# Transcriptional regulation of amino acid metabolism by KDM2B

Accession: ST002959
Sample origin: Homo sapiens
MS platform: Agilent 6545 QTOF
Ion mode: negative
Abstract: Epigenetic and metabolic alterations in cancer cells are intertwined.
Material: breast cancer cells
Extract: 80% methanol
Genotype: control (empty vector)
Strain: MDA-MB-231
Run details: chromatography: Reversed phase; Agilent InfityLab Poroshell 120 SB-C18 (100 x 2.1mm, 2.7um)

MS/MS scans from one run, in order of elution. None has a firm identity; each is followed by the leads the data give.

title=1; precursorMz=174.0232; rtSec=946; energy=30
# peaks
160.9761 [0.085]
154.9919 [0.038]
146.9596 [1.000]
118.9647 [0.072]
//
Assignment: Likely inorganic or metal-containing ion. Estimated probability 0.80.

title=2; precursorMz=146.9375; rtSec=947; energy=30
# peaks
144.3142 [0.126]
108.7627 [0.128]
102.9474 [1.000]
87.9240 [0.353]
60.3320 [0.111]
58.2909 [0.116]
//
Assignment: Probably not a sample metabolite as such: iron adduct ion, FeC2H3O4-. Estimated probability 0.96.

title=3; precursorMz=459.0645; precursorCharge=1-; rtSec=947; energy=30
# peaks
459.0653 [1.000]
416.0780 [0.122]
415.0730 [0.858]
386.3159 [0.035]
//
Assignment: Neutral losses: CO2 to 415.0730. Ranked ion formulas (unconfirmed): C24H15N2O6S- 0.31; C16H19N4O8S2- 0.08.

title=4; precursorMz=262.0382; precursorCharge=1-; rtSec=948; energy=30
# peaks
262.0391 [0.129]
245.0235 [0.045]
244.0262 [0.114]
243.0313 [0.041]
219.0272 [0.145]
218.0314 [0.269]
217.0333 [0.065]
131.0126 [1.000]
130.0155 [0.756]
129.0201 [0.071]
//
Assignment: Likely metal adduct ion. Estimated probability 0.60.

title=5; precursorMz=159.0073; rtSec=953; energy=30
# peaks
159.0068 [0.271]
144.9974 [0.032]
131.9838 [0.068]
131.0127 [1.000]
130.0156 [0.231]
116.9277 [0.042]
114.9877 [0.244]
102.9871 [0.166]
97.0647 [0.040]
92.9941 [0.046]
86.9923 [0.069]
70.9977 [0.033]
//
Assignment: Ion C9H3O3-, likely [M-H]- of C9H4O3; structure open. Estimated probability 0.83.

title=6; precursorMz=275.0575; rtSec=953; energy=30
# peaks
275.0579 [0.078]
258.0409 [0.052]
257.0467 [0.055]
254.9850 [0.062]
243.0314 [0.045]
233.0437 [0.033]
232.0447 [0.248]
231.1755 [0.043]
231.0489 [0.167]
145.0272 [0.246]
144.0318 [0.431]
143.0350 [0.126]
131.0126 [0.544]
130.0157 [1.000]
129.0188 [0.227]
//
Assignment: Probably not a sample metabolite as such: nickel adduct ion, NiC12H15N3O-. Estimated probability 0.51.

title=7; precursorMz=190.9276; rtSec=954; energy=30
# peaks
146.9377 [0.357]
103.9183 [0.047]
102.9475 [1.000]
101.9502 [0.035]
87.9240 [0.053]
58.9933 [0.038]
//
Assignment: Likely inorganic or metal-containing ion. Estimated probability 0.80.

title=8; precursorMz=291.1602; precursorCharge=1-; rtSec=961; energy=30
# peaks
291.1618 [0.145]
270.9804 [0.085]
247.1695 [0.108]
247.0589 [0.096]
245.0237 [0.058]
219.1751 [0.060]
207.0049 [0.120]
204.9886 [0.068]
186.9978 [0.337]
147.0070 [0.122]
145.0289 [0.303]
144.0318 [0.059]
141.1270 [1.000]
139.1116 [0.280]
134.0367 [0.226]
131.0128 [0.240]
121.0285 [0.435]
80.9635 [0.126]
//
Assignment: Tentatively monoisononyl phthalate, CC(C)CCCCCCOC(=O)c1ccccc1C(=O)O or a related isomer (C17H24O4, [M-H]-). Class: Benzene and substituted derivatives. Estimated probability 0.52.
Peaks: m/z 121.0285 C7H5O2-; m/z 134.0367 C8H6O2-•; m/z 139.1116 C9H15O-; m/z 141.1270 C9H17O-; m/z 145.0289 C9H5O2-
Candidates for C17H24O4 [M-H]-, with the chance of each: monoisononyl phthalate, CC(C)CCCCCCOC(=O)c1ccccc1C(=O)O: 23%; 2-nonoxycarbonylbenzoic acid, CCCCCCCCCOC(=O)c1ccccc1C(=O)O: 17%; other: 60%

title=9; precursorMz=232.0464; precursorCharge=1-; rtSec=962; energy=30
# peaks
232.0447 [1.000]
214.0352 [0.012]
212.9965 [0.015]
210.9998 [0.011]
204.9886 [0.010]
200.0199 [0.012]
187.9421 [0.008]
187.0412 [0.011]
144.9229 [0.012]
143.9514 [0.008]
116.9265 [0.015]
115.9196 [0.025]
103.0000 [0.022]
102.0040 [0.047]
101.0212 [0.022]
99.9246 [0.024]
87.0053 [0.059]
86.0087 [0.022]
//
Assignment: Best ion formula, uncertain: C8H10NO7-. The call may need more than this one scan.

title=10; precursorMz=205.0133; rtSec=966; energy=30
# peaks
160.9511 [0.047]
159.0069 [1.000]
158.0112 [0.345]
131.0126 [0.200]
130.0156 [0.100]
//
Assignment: Best ion formula, uncertain: C10H5O5-. This ion alone may not settle the call. Estimated probability 0.72.

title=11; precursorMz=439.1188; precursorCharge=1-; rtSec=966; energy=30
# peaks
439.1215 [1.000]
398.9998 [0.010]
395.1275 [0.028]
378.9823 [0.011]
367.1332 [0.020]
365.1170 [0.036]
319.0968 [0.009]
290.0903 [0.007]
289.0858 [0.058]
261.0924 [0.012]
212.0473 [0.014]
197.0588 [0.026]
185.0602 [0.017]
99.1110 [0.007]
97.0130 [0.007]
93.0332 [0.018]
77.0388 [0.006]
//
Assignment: Neutral losses: CO2 to 395.1275, C2H2O3 to 365.1170.

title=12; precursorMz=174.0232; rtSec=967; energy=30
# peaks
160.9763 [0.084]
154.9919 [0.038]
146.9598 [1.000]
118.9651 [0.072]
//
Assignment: Likely inorganic or metal-containing ion. Estimated probability 0.80.

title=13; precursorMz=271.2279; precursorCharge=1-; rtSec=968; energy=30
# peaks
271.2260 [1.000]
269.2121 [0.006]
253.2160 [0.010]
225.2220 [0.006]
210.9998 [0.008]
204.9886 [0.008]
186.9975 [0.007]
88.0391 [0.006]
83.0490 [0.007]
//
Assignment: Composition C16H31O3-; not identified further.

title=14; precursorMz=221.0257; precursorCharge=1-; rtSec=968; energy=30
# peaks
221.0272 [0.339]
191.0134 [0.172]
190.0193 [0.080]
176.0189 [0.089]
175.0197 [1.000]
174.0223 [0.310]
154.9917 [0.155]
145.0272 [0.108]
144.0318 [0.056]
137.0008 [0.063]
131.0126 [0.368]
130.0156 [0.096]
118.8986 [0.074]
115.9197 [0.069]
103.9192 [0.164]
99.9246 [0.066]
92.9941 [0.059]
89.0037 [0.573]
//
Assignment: Neutral losses: CH2O to 191.0134, CH2O2 to 175.0197.

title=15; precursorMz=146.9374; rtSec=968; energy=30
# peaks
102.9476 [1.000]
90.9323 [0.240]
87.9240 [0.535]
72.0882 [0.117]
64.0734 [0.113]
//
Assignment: Likely inorganic or metal-containing ion. Estimated probability 0.65.

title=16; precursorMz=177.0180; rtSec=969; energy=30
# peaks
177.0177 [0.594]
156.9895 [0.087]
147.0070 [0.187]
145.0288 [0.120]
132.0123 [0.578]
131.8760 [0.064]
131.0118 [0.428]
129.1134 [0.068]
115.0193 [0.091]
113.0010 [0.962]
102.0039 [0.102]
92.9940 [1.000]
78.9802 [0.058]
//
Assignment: Neutral losses: CH2O to 147.0070, CH2O2 to 131.0118, CH2O2 + H2O to 113.0010.

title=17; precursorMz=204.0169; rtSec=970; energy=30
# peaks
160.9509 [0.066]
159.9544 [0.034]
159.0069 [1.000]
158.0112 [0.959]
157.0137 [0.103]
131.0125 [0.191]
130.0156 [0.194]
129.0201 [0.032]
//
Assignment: Neutral losses: CH2O2 to 158.0112, C2H2O3 to 130.0156.

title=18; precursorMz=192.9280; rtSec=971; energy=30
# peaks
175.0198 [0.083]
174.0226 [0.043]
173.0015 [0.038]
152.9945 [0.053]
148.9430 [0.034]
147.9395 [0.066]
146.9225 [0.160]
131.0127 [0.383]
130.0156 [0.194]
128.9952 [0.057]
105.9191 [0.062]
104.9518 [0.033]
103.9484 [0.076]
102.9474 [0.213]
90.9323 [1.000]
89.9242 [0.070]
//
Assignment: Likely inorganic or metal-containing ion. Estimated probability 0.80.

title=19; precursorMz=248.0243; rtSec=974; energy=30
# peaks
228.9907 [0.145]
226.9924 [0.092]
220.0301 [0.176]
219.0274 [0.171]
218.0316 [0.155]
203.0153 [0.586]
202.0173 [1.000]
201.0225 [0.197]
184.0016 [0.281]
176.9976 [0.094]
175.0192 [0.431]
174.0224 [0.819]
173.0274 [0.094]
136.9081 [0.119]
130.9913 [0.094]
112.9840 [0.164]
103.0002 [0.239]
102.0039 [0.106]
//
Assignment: Neutral losses: CH2O2 to 202.0173, C2H2O3 to 174.0224.

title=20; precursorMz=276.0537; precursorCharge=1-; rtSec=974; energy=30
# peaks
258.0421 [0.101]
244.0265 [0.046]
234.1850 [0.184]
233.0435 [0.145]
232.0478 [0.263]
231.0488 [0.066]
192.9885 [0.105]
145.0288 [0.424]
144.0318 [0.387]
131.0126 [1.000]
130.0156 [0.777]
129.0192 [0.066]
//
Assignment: Neutral losses: H2O to 258.0421. Ranked ion formulas (unconfirmed): C13H11ClN3O2- 0.30; C12H11N3O3P- 0.11.

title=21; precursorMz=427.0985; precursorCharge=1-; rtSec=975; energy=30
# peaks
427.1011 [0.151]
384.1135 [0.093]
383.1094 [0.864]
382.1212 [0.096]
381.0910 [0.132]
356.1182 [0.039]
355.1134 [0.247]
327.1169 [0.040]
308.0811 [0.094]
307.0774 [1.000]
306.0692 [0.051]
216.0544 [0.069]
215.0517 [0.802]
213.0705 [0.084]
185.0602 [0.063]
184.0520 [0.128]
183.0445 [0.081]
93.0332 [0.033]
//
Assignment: Best ion formula, uncertain: C26H16FO5-.

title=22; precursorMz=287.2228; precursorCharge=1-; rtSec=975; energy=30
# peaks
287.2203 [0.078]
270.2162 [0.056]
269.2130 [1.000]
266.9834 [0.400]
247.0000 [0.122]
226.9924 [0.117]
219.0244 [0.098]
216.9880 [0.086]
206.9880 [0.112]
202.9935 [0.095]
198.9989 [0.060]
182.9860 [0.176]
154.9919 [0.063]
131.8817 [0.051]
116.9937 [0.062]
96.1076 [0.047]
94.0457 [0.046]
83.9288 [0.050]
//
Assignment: Composition C16H31O4-; not identified further.

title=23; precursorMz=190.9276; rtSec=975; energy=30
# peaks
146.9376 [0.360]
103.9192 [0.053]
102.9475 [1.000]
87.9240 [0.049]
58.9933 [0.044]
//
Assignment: Likely inorganic or metal-containing ion. Estimated probability 0.80.

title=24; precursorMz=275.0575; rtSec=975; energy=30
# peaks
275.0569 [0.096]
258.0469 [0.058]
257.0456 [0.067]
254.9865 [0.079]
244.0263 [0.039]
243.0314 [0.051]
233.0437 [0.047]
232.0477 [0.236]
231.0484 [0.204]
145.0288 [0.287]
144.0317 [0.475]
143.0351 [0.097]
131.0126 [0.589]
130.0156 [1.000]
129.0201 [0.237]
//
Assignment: Probably not a sample metabolite as such: nickel adduct ion, NiC12H15N3O-. Estimated probability 0.51.

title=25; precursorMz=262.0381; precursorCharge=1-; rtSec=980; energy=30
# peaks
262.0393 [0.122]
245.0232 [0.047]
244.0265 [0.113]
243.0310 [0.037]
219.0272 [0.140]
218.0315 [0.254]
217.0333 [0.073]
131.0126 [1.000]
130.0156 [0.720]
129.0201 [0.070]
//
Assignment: Likely metal adduct ion. Estimated probability 0.60.
